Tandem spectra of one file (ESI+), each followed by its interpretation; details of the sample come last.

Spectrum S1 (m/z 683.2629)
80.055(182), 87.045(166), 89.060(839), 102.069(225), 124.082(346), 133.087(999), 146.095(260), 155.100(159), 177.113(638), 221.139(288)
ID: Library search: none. No confident formula. By mass alone: 89.060 C4H9O2+, 87.045 C4H7O2+. Possible markers: 89.060 (polyethylene glycol unit). tR 4.5 min.

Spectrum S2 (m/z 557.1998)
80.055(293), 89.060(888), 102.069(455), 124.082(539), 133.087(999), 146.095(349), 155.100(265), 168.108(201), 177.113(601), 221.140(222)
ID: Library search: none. No confident formula. By mass alone: 89.060 C4H9O2+. Possible markers: 89.060 (polyethylene glycol unit). tR 4.5 min.

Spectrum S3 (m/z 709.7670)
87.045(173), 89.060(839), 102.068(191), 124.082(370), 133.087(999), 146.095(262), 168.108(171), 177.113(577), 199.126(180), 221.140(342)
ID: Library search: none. No confident formula. By mass alone: 89.060 C4H9O2+. Possible markers: 89.060 (polyethylene glycol unit). tR 4.5 min.

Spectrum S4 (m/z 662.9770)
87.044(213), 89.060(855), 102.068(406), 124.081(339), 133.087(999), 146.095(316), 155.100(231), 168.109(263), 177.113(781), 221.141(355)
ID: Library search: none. No confident formula. By mass alone: 89.060 C4H9O2+, 87.044 C4H7O2+. Possible markers: 89.060 (polyethylene glycol unit). tR 4.6 min.

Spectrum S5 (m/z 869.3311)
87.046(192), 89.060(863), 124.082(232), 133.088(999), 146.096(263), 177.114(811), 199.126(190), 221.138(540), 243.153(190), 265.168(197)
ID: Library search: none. No confident formula. By mass alone: 146.096 C10H12N+, 89.060 C4H9O2+. Possible markers: 89.060 (polyethylene glycol unit). tR 4.5 min.

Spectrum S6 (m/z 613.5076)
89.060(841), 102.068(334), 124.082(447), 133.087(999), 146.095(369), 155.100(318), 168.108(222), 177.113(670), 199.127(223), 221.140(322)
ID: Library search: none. No confident formula. By mass alone: 89.060 C4H9O2+. Possible markers: 89.060 (polyethylene glycol unit). tR 4.5 min.

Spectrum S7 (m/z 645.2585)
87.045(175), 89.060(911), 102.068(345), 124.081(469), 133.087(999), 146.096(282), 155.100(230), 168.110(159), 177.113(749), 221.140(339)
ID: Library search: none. No confident formula. By mass alone: 146.096 C10H12N+, 89.060 C4H9O2+, 87.045 C4H7O2+. Possible markers: 89.060 (polyethylene glycol unit). tR 4.5 min.

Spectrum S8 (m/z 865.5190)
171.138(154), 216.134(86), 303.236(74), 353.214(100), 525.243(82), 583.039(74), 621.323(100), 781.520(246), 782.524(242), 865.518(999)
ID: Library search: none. No confident formula. By mass alone: 171.138 C10H19O2+. tR 5.8 min.

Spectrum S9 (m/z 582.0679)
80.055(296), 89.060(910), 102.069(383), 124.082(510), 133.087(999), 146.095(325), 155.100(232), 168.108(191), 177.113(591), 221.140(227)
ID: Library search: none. No confident formula. By mass alone: 146.095 C10H12N+, 89.060 C4H9O2+. Possible markers: 89.060 (polyethylene glycol unit). tR 4.5 min.

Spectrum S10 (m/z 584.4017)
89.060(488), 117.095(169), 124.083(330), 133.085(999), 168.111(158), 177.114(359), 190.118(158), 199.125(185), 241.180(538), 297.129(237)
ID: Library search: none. No confident formula. By mass alone: 89.060 C4H9O2+. Possible markers: 89.060 (polyethylene glycol unit). tR 4.7 min.

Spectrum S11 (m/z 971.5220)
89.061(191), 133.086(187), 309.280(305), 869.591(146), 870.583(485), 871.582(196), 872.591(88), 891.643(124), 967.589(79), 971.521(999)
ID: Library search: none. No confident formula. By mass alone: 89.061 C4H9O2+. Possible markers: 89.061 (polyethylene glycol unit). tR 6.0 min.

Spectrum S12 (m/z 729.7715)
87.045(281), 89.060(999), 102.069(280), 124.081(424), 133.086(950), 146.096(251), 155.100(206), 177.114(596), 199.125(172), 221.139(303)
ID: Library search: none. No confident formula. By mass alone: 146.096 C10H12N+, 89.060 C4H9O2+, 87.045 C4H7O2+. Possible markers: 89.060 (polyethylene glycol unit). tR 4.5 min.

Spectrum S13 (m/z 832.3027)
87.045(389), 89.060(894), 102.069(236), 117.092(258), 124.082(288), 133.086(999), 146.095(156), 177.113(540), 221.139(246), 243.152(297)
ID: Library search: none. No confident formula. By mass alone: 146.095 C10H12N+, 117.092 C6H13O2+, 89.060 C4H9O2+. Possible markers: 89.060 (polyethylene glycol unit). tR 4.5 min.

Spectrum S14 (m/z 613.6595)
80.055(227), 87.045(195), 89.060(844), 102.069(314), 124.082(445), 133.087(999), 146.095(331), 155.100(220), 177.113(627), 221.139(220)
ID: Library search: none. No confident formula. By mass alone: 89.060 C4H9O2+, 87.045 C4H7O2+. Possible markers: 89.060 (polyethylene glycol unit). tR 4.5 min.

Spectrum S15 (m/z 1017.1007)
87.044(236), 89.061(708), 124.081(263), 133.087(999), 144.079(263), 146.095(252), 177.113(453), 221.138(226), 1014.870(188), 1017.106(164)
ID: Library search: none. No confident formula. By mass alone: 146.095 C10H12N+, 89.061 C4H9O2+, 87.044 C4H7O2+. Possible markers: 89.061 (polyethylene glycol unit). tR 4.5 min.

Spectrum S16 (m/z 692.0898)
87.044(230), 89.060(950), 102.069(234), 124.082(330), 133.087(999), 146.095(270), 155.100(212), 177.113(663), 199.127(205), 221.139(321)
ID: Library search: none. No confident formula. By mass alone: 89.060 C4H9O2+, 87.044 C4H7O2+. Possible markers: 89.060 (polyethylene glycol unit). tR 4.5 min.

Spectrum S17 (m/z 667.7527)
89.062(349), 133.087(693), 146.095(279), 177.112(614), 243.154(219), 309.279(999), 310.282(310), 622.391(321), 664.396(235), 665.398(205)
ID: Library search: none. No confident formula. tR 6.0 min.

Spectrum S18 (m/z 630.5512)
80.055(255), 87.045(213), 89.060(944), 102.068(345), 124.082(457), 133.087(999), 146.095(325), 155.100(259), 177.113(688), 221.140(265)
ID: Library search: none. No confident formula. By mass alone: 89.060 C4H9O2+, 87.045 C4H7O2+. Possible markers: 89.060 (polyethylene glycol unit). tR 4.4 min.

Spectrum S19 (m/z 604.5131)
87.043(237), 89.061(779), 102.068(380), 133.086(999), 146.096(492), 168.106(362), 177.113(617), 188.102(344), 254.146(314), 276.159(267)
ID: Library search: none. No confident formula. By mass alone: 146.096 C10H12N+, 87.043 C4H7O2+. tR 4.7 min.

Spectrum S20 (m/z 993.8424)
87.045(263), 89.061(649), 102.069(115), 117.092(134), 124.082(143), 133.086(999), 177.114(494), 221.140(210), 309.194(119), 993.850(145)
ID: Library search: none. No confident formula. By mass alone: 117.092 C6H13O2+, 87.045 C4H7O2+. tR 4.5 min.

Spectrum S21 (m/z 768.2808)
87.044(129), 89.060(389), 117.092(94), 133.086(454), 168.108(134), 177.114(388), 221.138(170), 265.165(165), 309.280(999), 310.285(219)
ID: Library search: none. No confident formula. By mass alone: 117.092 C6H13O2+, 89.060 C4H9O2+, 87.044 C4H7O2+. Possible markers: 89.060 (polyethylene glycol unit). tR 6.0 min.

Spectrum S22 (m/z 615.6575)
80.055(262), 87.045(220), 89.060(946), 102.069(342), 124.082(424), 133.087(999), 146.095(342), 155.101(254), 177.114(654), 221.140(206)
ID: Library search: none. No confident formula. By mass alone: 146.095 C10H12N+, 89.060 C4H9O2+, 87.045 C4H7O2+. Possible markers: 89.060 (polyethylene glycol unit). tR 4.5 min.

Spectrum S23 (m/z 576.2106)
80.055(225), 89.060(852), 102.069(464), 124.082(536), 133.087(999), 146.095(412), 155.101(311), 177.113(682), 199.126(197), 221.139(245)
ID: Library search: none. No confident formula. By mass alone: 89.060 C4H9O2+. Possible markers: 89.060 (polyethylene glycol unit). tR 4.5 min.

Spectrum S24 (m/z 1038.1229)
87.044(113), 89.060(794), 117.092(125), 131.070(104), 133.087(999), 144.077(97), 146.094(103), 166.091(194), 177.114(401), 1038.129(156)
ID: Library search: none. No confident formula. By mass alone: 89.060 C4H9O2+, 87.044 C4H7O2+. Possible markers: 89.060 (polyethylene glycol unit). tR 4.5 min.

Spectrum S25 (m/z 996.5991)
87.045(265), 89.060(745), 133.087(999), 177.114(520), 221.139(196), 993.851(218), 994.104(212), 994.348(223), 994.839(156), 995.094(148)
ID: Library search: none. No confident formula. By mass alone: 89.060 C4H9O2+, 87.045 C4H7O2+. Possible markers: 89.060 (polyethylene glycol unit). tR 4.5 min.

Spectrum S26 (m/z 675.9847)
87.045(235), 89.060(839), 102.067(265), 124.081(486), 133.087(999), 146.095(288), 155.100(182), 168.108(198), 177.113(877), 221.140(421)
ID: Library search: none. No confident formula. By mass alone: 89.060 C4H9O2+, 87.045 C4H7O2+. Possible markers: 89.060 (polyethylene glycol unit). tR 4.6 min.

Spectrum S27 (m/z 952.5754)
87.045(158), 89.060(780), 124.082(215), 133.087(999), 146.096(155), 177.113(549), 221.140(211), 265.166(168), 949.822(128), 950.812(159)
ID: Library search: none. No confident formula. By mass alone: 146.096 C10H12N+, 89.060 C4H9O2+, 87.045 C4H7O2+. Possible markers: 89.060 (polyethylene glycol unit). tR 4.4 min.

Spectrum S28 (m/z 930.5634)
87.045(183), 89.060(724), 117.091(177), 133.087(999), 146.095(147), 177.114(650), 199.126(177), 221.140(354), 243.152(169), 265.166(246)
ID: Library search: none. No confident formula. By mass alone: 146.095 C10H12N+, 117.091 C6H13O2+, 89.060 C4H9O2+, 87.045 C4H7O2+. Possible markers: 89.060 (polyethylene glycol unit). tR 4.4 min.

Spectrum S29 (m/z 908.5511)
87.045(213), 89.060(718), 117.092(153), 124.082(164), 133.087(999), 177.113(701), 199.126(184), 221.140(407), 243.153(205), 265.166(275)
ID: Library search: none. No confident formula. By mass alone: 89.060 C4H9O2+. Possible markers: 89.060 (polyethylene glycol unit). tR 4.4 min.

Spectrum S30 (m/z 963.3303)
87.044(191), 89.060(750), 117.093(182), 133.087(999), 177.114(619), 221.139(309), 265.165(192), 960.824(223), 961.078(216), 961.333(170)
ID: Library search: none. No confident formula. By mass alone: 89.060 C4H9O2+, 87.044 C4H7O2+. Possible markers: 89.060 (polyethylene glycol unit). tR 4.4 min.

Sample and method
Organism: Homo sapiens
Instrument: maXis
Study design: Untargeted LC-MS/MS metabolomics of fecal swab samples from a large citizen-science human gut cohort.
Material: feces
Extract: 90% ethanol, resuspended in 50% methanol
Clinical group: unhealthy (not otherwise specified)
Project: AmericanGut3K dataset
